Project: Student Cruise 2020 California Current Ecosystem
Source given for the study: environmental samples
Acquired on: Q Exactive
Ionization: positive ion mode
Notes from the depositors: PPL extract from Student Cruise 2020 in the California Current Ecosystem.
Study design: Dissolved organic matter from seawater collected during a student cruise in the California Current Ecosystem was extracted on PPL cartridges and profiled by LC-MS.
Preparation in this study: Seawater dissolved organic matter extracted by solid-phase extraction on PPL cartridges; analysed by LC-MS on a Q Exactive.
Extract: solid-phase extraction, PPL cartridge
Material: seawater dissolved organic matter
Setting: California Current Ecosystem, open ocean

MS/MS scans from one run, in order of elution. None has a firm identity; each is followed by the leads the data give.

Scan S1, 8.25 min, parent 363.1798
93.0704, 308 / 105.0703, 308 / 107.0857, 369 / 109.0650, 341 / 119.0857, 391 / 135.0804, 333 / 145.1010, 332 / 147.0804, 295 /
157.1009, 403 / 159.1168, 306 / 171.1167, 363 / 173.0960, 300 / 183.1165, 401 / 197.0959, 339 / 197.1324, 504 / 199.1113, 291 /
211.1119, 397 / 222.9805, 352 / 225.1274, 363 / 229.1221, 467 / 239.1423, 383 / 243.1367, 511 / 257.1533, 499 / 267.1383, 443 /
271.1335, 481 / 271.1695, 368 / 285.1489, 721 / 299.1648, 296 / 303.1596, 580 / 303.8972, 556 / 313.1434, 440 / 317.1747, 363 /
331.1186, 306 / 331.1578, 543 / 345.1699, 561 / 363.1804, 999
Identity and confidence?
C20H27O6+; most likely C20H26O6 as [M+H]+. No structure assigned. Estimated probability 0.83.
Possible structures for C20H26O6 [M+H]+ (probability): COC1CC2(C)C(=O)OC3C(O)c4c(cc(=O)oc4C(C)C)C(C)(C1)C32 0.08; COC1=C(C)C2CC(=O)OC3CC4CCC(O)C(=O)C4(C)C(C1=O)C32C 0.03; other 0.89
Annotated peaks: 363.1804 C20H27O6+ (precursor); 345.1699 C20H25O5+; 317.1747 C19H25O4+; 313.1434 C19H21O4+; 303.1596 C18H23O4+; 299.1648 C19H23O3+; 285.1489 C18H21O3+; 271.1695 C18H23O2+; 271.1335 C17H19O3+; 267.1383 C18H19O2+; 257.1533 C17H21O2+; 229.1221 C15H17O2+; 225.1274 C16H17O+; 211.1119 C15H15O+; 199.1113 C14H15O+; 197.1324 C15H17+; 197.0959 C14H13O+; 183.1165 C14H15+; 173.0960 C12H13O+; 171.1167 C13H15+; 159.1168 C12H15+; 157.1009 C12H13+; 147.0804 C10H11O+; 145.1010 C11H13+; 135.0804 C9H11O+; 119.0857 C9H11+; 109.0650 C7H9O+; 107.0857 C8H11+; 105.0703 C8H9+; 93.0704 C7H9+

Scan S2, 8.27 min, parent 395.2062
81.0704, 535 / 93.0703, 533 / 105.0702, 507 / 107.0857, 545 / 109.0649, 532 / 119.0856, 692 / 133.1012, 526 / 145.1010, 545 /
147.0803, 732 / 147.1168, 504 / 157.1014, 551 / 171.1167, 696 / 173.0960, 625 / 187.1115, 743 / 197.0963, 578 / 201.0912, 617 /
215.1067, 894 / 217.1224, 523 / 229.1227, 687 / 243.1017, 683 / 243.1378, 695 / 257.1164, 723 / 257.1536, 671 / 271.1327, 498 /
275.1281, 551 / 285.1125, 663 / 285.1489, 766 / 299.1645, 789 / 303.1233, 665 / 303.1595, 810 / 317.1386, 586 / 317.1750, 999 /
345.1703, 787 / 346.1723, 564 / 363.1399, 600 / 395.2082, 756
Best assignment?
C21H31O7+; most likely C21H30O7 as [M+H]+. No structure assigned. Estimated probability 0.87.
Annotated peaks: 395.2082 C21H31O7+ (precursor); 345.1703 C20H25O5+; 317.1750 C19H25O4+; 317.1386 C18H21O5+; 303.1595 C18H23O4+; 299.1645 C19H23O3+; 285.1489 C18H21O3+; 275.1281 C16H19O4+; 257.1536 C17H21O2+; 243.1378 C16H19O2+; 229.1227 C15H17O2+; 217.1224 C14H17O2+; 215.1067 C14H15O2+; 201.0912 C13H13O2+; 197.0963 C14H13O+; 187.1115 C13H15O+; 173.0960 C12H13O+; 171.1167 C13H15+; 157.1014 C12H13+; 147.1168 C11H15+; 147.0803 C10H11O+; 145.1010 C11H13+; 133.1012 C10H13+; 119.0856 C9H11+; 109.0649 C7H9O+; 107.0857 C8H11+; 105.0702 C8H9+; 93.0703 C7H9+; 81.0704 C6H9+

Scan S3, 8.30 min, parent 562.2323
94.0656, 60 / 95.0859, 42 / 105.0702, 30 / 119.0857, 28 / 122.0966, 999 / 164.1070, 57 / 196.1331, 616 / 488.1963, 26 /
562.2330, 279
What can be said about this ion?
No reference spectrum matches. Tentative formulas, best first: C21H40NO16+ (score 0.17, explains 96%). Low-mass fragments fit 164.1070 C10H14NO+, 122.0966 C8H12N+, 94.0656 C6H8N+.

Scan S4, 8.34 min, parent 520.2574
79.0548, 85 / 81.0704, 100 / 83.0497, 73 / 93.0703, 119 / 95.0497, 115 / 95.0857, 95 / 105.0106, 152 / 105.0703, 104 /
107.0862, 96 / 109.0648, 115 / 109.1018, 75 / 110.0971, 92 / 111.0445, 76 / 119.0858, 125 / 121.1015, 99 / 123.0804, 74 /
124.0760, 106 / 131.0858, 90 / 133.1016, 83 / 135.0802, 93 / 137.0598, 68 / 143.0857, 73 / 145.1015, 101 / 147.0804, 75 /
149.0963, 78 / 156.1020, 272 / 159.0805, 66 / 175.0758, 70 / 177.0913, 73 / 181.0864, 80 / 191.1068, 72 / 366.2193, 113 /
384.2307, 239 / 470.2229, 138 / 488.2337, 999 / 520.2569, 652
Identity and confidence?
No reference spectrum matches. Formula: undetermined. Losses from the precursor: CH4O to 488.2337. Low-mass fragments fit 159.0805 C11H11O+, 156.1020 C8H14NO2+, 149.0963 C10H13O+, 147.0804 C10H11O+, 145.1015 C11H13+, 143.0857 C11H11+, 133.1016 C10H13+, 131.0858 C10H11+, 124.0760 C7H10NO+, 123.0804 C8H11O+, 121.1015 C9H13+, 119.0858 C9H11+, 111.0445 C6H7O2+, 110.0971 C7H12N+, 109.1018 C8H13+, 109.0648 C7H9O+, 107.0862 C8H11+, 105.0703 C8H9+, 95.0857 C7H11+, 95.0497 C6H7O+, 93.0703 C7H9+, 83.0497 C5H7O+, 81.0704 C6H9+, 79.0548 C6H7+.

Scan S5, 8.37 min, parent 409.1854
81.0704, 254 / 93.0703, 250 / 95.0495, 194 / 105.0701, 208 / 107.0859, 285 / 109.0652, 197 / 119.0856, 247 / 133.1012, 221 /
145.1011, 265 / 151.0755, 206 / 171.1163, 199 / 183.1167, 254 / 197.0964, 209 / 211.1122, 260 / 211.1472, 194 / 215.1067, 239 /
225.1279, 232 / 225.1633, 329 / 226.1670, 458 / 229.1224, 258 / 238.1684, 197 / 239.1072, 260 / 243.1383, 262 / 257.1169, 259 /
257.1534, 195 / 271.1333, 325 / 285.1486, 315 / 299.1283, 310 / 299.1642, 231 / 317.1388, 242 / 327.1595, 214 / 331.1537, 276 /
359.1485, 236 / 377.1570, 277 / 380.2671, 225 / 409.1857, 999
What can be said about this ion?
Ion formula probably C21H29O8+. Estimated probability 0.84.
Annotated peaks: 409.1857 C21H29O8+ (precursor); 327.1595 C20H23O4+; 317.1388 C18H21O5+; 299.1642 C19H23O3+; 299.1283 C18H19O4+; 285.1486 C18H21O3+; 271.1333 C17H19O3+; 257.1534 C17H21O2+; 257.1169 C16H17O3+; 243.1383 C16H19O2+; 229.1224 C15H17O2+; 225.1633 C17H21+; 225.1279 C16H17O+; 215.1067 C14H15O2+; 211.1122 C15H15O+; 197.0964 C14H13O+; 183.1167 C14H15+; 171.1163 C13H15+; 151.0755 C9H11O2+; 145.1011 C11H13+; 133.1012 C10H13+; 119.0856 C9H11+; 109.0652 C7H9O+; 107.0859 C8H11+; 105.0701 C8H9+; 95.0495 C6H7O+; 93.0703 C7H9+; 81.0704 C6H9+

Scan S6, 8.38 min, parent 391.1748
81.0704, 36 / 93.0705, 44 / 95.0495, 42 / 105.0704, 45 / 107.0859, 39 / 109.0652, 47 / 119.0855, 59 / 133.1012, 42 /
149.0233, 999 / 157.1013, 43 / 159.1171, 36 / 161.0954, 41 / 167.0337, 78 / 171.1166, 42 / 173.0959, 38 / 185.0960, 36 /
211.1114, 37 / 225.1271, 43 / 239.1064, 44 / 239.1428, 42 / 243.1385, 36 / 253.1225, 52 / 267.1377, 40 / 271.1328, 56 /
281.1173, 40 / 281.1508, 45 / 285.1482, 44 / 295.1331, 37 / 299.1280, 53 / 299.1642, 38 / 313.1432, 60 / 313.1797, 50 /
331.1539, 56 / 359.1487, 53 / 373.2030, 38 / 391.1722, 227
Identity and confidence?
C21H27O7+; most likely C21H26O7 as [M+H]+. No structure assigned. Estimated probability 0.78.
Annotated peaks: 391.1722 C21H27O7+ (precursor); 359.1487 C20H23O6+; 331.1539 C19H23O5+; 313.1797 C20H25O3+; 313.1432 C19H21O4+; 299.1280 C18H19O4+; 281.1173 C18H17O3+; 271.1328 C17H19O3+; 253.1225 C17H17O2+; 239.1428 C17H19O+; 239.1064 C16H15O2+; 225.1271 C16H17O+; 171.1166 C13H15+; 167.0337 C8H7O4+; 157.1013 C12H13+; 149.0233 C8H5O3+; 133.1012 C10H13+; 119.0855 C9H11+; 109.0652 C7H9O+; 105.0704 C8H9+; 95.0495 C6H7O+; 93.0705 C7H9+

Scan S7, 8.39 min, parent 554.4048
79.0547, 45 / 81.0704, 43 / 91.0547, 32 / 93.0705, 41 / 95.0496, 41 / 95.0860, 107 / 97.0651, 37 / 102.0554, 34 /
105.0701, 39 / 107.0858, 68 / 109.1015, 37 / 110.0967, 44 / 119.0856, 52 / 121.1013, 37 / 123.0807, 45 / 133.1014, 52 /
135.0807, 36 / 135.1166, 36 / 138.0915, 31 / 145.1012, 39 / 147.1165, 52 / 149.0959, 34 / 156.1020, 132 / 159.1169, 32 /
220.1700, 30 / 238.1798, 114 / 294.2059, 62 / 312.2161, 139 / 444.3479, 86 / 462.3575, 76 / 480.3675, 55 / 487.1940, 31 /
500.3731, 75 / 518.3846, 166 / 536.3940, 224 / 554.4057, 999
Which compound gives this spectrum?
C31H56NO7+; most likely C31H55NO7 as [M+H]+. No structure assigned. Estimated probability 0.86.
Annotated peaks: 554.4057 C31H56NO7+ (precursor); 518.3846 C31H52NO5+; 500.3731 C31H50NO4+; 462.3575 C28H48NO4+; 444.3479 C28H46NO3+; 238.1798 C14H24NO2+; 220.1700 C14H22NO+; 159.1169 C12H15+; 156.1020 C8H14NO2+; 149.0959 C10H13O+; 147.1165 C11H15+; 145.1012 C11H13+; 138.0915 C8H12NO+; 135.1166 C10H15+; 135.0807 C9H11O+; 133.1014 C10H13+; 123.0807 C8H11O+; 121.1013 C9H13+; 119.0856 C9H11+; 110.0967 C7H12N+; 109.1015 C8H13+; 107.0858 C8H11+; 105.0701 C8H9+; 102.0554 C4H8NO2+; 97.0651 C6H9O+; 95.0860 C7H11+; 95.0496 C6H7O+; 93.0705 C7H9+; 91.0547 C7H7+; 81.0704 C6H9+; 79.0547 C6H7+

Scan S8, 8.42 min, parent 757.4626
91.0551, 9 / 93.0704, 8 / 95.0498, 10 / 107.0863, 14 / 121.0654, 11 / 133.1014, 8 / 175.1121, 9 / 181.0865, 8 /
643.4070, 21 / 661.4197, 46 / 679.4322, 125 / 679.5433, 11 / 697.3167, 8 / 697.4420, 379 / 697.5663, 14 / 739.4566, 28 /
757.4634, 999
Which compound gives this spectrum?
C42H65N2O10+; most likely C42H64N2O10 as [M+H]+. No structure assigned. Estimated probability 0.71.
Possible structures for C42H64N2O10 [M+H]+ (probability): CNCCNCC1(O)C2OC(=O)C=C2C2C(CC3(O)C2(C)CCC2C3(O)CC3CC(C(C)C4CCCC4)CCC4C(O)CCC2(C=O)C34OC(C)=O)C1O (in silico) 0.05; CNCCNCC1(O)C2OC(=O)C=C2C2C(CC3(OC(C)=O)C2(C)CCC2C3(O)CC3CC(C(C)C4CCCC4)CCC4C(O)CCC2(C=O)C34O)C1O (in silico) 0.03; CNCCNCC1(O)C2OC(=O)C=C2C2C(CC3(O)C2(C)CCC2C3(O)CC3CC(C(C)C4CCCC4)CCC4C(OC(C)=O)CCC2(C=O)C34O)C1O (in silico) 0.03; other 0.89
Annotated peaks: 757.4634 C42H65N2O10+ (precursor); 739.4566 C42H63N2O9+; 697.4420 C40H61N2O8+; 679.4322 C40H59N2O7+; 661.4197 C37H59NO9+•

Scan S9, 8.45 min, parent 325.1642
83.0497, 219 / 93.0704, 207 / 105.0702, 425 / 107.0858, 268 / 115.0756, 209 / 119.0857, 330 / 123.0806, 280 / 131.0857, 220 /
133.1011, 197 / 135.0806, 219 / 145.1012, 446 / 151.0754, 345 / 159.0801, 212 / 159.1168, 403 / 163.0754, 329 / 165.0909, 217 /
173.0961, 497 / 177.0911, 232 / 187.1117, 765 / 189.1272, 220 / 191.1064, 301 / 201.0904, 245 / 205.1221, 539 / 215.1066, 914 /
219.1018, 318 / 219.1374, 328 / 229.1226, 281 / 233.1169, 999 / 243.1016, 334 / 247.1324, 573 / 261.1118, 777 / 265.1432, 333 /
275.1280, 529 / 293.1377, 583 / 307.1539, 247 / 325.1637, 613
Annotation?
C17H25O6+; most likely C17H24O6 as [M+H]+. No structure assigned. Estimated probability 0.88.
Annotated peaks: 325.1637 C17H25O6+ (precursor); 307.1539 C17H23O5+; 275.1280 C16H19O4+; 265.1432 C15H21O4+; 261.1118 C15H17O4+; 243.1016 C15H15O3+; 233.1169 C14H17O3+; 229.1226 C15H17O2+; 219.1018 C13H15O3+; 215.1066 C14H15O2+; 205.1221 C13H17O2+; 191.1064 C12H15O2+; 189.1272 C13H17O+; 187.1117 C13H15O+; 177.0911 C11H13O2+; 173.0961 C12H13O+; 165.0909 C10H13O2+; 163.0754 C10H11O2+; 159.1168 C12H15+; 159.0801 C11H11O+; 151.0754 C9H11O2+; 145.1012 C11H13+; 135.0806 C9H11O+; 133.1011 C10H13+; 131.0857 C10H11+; 123.0806 C8H11O+; 119.0857 C9H11+; 115.0756 C6H11O2+; 107.0858 C8H11+; 105.0702 C8H9+; 93.0704 C7H9+; 83.0497 C5H7O+

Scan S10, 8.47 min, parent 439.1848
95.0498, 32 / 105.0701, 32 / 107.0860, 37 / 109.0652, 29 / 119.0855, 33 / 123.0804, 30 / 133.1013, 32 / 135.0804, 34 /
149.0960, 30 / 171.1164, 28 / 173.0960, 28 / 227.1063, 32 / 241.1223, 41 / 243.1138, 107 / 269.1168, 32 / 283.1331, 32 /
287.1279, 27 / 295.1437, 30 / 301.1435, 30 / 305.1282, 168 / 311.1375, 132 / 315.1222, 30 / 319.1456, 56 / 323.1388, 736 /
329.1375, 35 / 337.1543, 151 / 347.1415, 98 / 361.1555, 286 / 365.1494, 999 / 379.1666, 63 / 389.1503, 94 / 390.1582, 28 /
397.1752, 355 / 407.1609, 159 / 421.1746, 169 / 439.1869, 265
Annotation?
C24H27N2O6+; most likely C24H26N2O6 as [M+H]+. No structure assigned. Estimated probability 0.86.
Annotated peaks: 439.1869 C24H27N2O6+ (precursor); 407.1609 C23H23N2O5+; 389.1503 C23H21N2O4+; 379.1666 C22H23N2O4+; 365.1494 C21H21N2O4+; 361.1555 C22H21N2O3+; 323.1388 C19H19N2O3+; 319.1456 C20H19N2O2+; 311.1375 C15H21NO6+•; 305.1282 C19H17N2O2+; 243.1138 C14H15N2O2+; 241.1223 C16H17O2+

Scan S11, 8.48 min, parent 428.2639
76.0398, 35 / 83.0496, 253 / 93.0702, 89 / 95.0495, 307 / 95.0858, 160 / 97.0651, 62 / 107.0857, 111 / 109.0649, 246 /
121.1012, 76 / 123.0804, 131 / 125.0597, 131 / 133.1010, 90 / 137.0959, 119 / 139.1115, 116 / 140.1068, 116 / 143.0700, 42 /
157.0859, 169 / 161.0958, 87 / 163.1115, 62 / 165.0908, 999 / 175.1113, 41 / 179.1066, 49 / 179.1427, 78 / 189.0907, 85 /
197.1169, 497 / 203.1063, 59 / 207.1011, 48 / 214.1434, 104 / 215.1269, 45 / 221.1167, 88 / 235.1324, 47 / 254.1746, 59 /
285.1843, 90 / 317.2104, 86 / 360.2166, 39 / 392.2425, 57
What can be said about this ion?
C22H38NO7+; most likely C22H37NO7 as [M+H]+. No structure assigned. Estimated probability 0.89.
Annotated peaks: 221.1167 C13H17O3+; 214.1434 C11H20NO3+; 207.1011 C12H15O3+; 203.1063 C13H15O2+; 197.1169 C11H17O3+; 189.0907 C12H13O2+; 179.1427 C12H19O+; 179.1066 C11H15O2+; 175.1113 C12H15O+; 165.0908 C10H13O2+; 163.1115 C11H15O+; 161.0958 C11H13O+; 157.0859 C8H13O3+; 143.0700 C7H11O3+; 140.1068 C8H14NO+; 139.1115 C9H15O+; 137.0959 C9H13O+; 133.1010 C10H13+; 125.0597 C7H9O2+; 123.0804 C8H11O+; 121.1012 C9H13+; 109.0649 C7H9O+; 107.0857 C8H11+; 97.0651 C6H9O+; 95.0858 C7H11+; 95.0495 C6H7O+; 93.0702 C7H9+; 83.0496 C5H7O+

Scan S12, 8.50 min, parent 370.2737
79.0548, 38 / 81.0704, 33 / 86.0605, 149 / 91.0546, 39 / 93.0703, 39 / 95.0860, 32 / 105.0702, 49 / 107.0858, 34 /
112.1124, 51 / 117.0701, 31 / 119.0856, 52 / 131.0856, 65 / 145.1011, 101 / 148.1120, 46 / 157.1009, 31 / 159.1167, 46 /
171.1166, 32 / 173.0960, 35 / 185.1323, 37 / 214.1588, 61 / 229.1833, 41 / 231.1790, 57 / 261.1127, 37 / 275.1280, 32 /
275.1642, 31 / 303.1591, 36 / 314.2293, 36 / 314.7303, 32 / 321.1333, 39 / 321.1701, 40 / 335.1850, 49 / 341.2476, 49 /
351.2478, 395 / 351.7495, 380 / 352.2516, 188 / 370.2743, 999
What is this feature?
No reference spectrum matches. Formula: undetermined. Low-mass fragments fit 159.1167 C12H15+, 148.1120 C10H14N+, 145.1011 C11H13+, 131.0856 C10H11+, 119.0856 C9H11+, 117.0701 C9H9+, 112.1124 C7H14N+, 107.0858 C8H11+, 105.0702 C8H9+, 95.0860 C7H11+, 93.0703 C7H9+, 91.0546 C7H7+, 86.0605 C4H8NO+, 81.0704 C6H9+, 79.0548 C6H7+.

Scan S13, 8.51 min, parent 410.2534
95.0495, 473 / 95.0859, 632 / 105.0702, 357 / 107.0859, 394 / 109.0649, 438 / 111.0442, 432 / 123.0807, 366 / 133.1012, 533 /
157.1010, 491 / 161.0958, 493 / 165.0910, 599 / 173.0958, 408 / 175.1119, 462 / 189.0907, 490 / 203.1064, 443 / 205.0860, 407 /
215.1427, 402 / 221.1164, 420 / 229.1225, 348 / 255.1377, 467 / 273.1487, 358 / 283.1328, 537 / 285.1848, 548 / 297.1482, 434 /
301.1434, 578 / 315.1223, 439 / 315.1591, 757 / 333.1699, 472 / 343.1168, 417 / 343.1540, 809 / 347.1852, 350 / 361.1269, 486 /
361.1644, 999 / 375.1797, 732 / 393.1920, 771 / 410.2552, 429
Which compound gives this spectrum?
C22H36NO6+; most likely C22H32O6 as [M+NH4]+. No structure assigned. Estimated probability 0.85.
Annotated peaks: 410.2552 C22H36NO6+ (precursor); 347.1852 C20H27O5+; 333.1699 C19H25O5+; 315.1591 C19H23O4+; 297.1482 C19H21O3+; 285.1848 C19H25O2+; 215.1427 C15H19O+; 205.0860 C12H13O3+; 203.1064 C13H15O2+; 189.0907 C12H13O2+; 175.1119 C12H15O+; 173.0958 C12H13O+; 165.0910 C10H13O2+; 161.0958 C11H13O+; 157.1010 C12H13+; 133.1012 C10H13+; 123.0807 C8H11O+; 111.0442 C6H7O2+; 109.0649 C7H9O+; 107.0859 C8H11+; 105.0702 C8H9+; 95.0859 C7H11+; 95.0495 C6H7O+

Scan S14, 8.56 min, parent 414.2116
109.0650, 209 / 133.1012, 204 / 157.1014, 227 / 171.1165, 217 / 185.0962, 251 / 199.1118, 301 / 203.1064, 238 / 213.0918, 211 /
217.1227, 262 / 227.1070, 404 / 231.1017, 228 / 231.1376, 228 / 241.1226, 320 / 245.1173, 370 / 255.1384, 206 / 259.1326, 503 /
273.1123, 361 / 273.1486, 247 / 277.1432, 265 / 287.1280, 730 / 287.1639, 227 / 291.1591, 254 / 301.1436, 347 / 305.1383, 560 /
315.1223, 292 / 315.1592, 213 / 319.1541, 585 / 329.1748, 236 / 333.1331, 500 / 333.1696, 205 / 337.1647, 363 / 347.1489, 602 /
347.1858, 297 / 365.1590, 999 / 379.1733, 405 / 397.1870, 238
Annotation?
C20H32NO8+; most likely C20H28O8 as [M+NH4]+. No structure assigned. Estimated probability 0.98.
Annotated peaks: 397.1870 C20H29O8+; 347.1489 C19H23O6+; 337.1647 C18H25O6+; 333.1696 C19H25O5+; 333.1331 C18H21O6+; 319.1541 C18H23O5+; 315.1592 C19H23O4+; 305.1383 C17H21O5+; 301.1436 C18H21O4+; 291.1591 C17H23O4+; 287.1639 C18H23O3+; 287.1280 C17H19O4+; 277.1432 C16H21O4+; 273.1486 C17H21O3+; 255.1384 C17H19O2+; 231.1376 C15H19O2+; 227.1070 C15H15O2+; 217.1227 C14H17O2+; 213.0918 C14H13O2+; 203.1064 C13H15O2+; 199.1118 C14H15O+; 185.0962 C13H13O+; 171.1165 C13H15+; 157.1014 C12H13+; 133.1012 C10H13+; 109.0650 C7H9O+

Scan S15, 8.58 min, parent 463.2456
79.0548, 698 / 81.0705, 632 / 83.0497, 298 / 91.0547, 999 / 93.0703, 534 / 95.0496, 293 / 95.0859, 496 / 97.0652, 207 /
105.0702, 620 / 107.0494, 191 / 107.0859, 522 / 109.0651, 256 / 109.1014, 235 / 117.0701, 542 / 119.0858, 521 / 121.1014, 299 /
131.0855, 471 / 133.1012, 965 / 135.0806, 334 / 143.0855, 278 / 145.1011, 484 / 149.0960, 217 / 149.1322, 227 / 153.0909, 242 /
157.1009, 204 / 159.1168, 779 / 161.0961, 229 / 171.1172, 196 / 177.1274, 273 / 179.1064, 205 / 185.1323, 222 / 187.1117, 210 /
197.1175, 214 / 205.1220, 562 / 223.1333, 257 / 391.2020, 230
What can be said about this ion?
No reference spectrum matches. Tentative formulas, best first: C22H40O8P+ (score 0.65, explains 95%). If right, neutral C22H39O8P, [M+H]+. Assuming C22H40O8P+: fragments: 223.1333 C13H19O3+, 205.1220 C13H17O2+, 197.1175 C11H17O3+, 187.1117 C13H15O+, 185.1323 C14H17+, 179.1064 C11H15O2+, 177.1274 C12H17O+, 171.1172 C13H15+, 161.0961 C11H13O+, 159.1168 C12H15+, 157.1009 C12H13+, 153.0909 C9H13O2+, 149.1322 C11H17+, 149.0960 C10H13O+, 145.1011 C11H13+, 143.0855 C11H11+, 135.0806 C9H11O+, 133.1012 C10H13+, 131.0855 C10H11+, 121.1014 C9H13+, 119.0858 C9H11+, 117.0701 C9H9+, 109.1014 C8H13+, 109.0651 C7H9O+, 107.0859 C8H11+, 107.0494 C7H7O+, 105.0702 C8H9+, 97.0652 C6H9O+, 95.0859 C7H11+, 95.0496 C6H7O+, 93.0703 C7H9+, 91.0547 C7H7+, 83.0497 C5H7O+, 81.0705 C6H9+, 79.0548 C6H7+.
